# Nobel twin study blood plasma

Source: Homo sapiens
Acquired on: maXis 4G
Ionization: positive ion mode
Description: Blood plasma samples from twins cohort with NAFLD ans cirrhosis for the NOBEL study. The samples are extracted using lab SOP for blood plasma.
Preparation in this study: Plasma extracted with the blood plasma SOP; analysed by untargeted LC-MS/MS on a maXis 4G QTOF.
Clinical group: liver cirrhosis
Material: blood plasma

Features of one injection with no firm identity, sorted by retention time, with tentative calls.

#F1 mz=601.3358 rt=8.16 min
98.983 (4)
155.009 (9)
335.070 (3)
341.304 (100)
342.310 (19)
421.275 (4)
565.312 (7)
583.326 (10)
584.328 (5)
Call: Likely the lipid LPI 18:0 (C27H53O12P, [M+H]+).

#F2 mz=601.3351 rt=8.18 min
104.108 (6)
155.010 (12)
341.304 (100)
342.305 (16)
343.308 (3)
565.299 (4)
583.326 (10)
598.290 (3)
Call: Likely the lipid LPI 18:0 (C27H53O12P, [M+H]+). This scan alone may not settle the call.

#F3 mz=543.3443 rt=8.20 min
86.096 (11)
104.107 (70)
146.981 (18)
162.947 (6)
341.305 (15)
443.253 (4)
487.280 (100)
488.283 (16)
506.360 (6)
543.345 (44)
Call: Losses from the precursor: C4H8 to 487.280. By mass alone: 104.107 C5H14NO+. Commonly read as 104.107 (choline), though other structures fit.

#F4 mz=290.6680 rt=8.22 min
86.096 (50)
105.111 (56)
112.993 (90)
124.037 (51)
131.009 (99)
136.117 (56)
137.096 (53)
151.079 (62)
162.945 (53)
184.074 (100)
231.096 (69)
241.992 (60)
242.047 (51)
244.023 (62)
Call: By mass alone: 86.096 C5H12N+.

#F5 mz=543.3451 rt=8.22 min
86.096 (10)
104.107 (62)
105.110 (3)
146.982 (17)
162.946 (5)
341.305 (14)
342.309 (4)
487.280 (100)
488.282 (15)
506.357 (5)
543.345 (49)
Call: By mass alone: 104.107 C5H14NO+, 86.096 C5H12N+. Commonly read as 104.107 (choline), though other structures fit.

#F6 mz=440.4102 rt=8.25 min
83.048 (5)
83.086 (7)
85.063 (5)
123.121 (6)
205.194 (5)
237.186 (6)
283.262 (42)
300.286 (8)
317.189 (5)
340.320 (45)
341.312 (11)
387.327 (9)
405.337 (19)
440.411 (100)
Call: Not annotated.

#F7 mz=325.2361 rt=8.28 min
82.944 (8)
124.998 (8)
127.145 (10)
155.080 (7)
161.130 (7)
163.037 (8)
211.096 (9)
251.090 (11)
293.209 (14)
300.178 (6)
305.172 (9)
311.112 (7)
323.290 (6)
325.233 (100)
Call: Losses from the precursor: CH4O to 293.209.

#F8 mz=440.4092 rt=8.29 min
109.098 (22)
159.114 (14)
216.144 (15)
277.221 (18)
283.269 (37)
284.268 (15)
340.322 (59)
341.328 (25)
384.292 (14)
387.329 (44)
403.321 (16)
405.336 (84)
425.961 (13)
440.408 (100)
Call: Tentative composition C27H54NO3+. This scan alone may not settle the call. Some main peaks are unassigned, so the spectrum may be mixed.

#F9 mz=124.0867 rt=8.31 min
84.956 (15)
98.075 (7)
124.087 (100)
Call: Tentative composition C6H10N3+. This scan alone may not settle the call.

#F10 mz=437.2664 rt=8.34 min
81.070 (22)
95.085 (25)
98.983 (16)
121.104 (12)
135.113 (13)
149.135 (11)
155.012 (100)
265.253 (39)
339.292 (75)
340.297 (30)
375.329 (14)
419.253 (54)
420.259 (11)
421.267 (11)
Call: Tentative composition C21H42O7P+. This scan alone may not settle the call.

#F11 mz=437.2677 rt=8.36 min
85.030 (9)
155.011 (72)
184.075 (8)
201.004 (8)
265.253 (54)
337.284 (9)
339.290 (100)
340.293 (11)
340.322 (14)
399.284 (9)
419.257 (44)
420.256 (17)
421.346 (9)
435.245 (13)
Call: Losses from the precursor: H3PO4 to 339.290. Tentative composition C21H42O7P+. This scan alone may not settle the call.

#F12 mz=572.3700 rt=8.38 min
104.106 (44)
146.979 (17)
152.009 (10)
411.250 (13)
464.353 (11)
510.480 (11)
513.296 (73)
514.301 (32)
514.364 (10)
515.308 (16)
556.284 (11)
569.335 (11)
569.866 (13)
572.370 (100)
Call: Losses from the precursor: C3H9N to 513.296. Composition C28H56NNaO7P+; not identified further. This scan alone may not settle the call.

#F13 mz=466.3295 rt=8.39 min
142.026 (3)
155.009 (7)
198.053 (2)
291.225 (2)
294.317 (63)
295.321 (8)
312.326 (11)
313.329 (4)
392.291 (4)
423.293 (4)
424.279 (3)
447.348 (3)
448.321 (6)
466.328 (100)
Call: Composition C23H49NO6P+; not identified further. This scan alone may not settle the call.

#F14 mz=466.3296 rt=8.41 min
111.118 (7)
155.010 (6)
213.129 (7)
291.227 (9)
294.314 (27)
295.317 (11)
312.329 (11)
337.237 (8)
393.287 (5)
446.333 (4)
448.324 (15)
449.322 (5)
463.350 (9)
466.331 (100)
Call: Not annotated.

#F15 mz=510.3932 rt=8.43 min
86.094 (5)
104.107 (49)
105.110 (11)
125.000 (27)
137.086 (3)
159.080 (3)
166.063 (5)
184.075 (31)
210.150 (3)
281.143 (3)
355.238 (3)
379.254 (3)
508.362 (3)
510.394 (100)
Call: By mass alone: 104.107 C5H14NO+. Commonly read as 104.107 (choline), though other structures fit. Candidate ion formulas, none certain: C26H57NO6P+ 0.58. Top candidate: [M+H]+ of C26H56NO6P. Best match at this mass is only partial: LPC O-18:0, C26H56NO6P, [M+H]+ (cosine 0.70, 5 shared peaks).

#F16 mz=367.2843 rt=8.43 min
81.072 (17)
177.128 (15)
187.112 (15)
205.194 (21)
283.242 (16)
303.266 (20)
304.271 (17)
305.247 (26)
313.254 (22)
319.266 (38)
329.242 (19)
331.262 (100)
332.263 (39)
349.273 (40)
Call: Losses from the precursor: H2O to 349.273, 2 H2O to 331.262. Composition C22H39O4+; not identified further.

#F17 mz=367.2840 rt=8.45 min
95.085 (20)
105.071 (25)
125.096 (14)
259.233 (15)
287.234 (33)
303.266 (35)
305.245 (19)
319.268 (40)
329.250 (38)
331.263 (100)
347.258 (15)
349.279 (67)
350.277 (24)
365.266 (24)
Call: Losses from the precursor: CH2O2 + H2O to 303.266. Composition C22H39O4+; not identified further.

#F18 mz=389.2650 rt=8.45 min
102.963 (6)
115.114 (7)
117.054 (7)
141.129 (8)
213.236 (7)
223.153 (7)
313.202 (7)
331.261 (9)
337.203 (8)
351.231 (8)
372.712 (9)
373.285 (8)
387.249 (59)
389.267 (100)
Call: Tentative composition C22H38NaO4+. Another ion of the same compound would help confirm this.

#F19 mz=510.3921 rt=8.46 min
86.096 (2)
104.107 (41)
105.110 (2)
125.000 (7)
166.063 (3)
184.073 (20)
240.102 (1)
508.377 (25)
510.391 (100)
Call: Ion C26H57NO6P+, likely [M+H]+ of C26H56NO6P; structure open. Likely class: Glycerophospholipids.

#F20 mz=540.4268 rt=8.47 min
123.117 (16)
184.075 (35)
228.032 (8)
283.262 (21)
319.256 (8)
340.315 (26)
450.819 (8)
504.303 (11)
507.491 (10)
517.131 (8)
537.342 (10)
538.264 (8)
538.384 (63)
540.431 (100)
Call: By mass alone: 123.117 C9H15+.

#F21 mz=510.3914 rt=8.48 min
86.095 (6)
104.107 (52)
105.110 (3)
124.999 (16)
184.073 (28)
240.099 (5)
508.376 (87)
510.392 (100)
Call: Composition C26H57NO6P+; not identified further. Likely class: Glycerophospholipids.

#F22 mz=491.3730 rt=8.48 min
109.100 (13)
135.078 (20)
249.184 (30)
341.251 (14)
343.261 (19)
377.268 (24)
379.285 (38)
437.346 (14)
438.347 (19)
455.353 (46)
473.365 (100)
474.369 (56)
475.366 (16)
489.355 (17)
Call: Composition C30H51O5+; not identified further.

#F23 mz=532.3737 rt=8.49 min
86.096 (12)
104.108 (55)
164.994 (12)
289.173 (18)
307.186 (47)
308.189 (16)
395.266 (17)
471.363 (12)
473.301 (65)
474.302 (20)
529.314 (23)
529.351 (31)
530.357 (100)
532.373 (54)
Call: Composition C26H56NNaO6P+; not identified further.

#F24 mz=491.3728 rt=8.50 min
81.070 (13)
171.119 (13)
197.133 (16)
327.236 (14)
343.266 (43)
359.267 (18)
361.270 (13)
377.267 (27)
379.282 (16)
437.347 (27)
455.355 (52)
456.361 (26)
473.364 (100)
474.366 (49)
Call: Composition C30H51O5+; not identified further. This scan alone may not settle the call.

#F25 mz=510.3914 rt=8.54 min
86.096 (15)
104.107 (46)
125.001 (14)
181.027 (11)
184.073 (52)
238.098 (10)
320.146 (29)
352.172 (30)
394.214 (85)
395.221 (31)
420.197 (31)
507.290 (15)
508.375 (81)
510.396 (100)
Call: By mass alone: 104.107 C5H14NO+, 86.096 C5H12N+. Commonly read as 104.107 (choline), though other structures fit.

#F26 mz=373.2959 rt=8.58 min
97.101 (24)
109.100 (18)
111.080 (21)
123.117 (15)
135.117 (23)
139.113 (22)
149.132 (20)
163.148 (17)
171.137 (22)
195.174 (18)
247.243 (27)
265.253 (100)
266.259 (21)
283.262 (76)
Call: Ion C21H41O5+, likely [M+H]+ of C21H40O5; structure open.

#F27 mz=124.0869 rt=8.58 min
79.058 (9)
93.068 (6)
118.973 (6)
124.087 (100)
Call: Ion C6H10N3+, likely [M+H]+ of C6H9N3; structure open.

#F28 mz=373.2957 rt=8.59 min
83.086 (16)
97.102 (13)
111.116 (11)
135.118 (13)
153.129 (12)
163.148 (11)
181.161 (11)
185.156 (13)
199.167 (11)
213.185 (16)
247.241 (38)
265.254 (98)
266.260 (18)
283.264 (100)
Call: By mass alone: 163.148 C12H19+.

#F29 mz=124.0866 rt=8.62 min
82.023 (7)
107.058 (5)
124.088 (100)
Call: Composition C6H10N3+; not identified further. This scan alone may not settle the call.
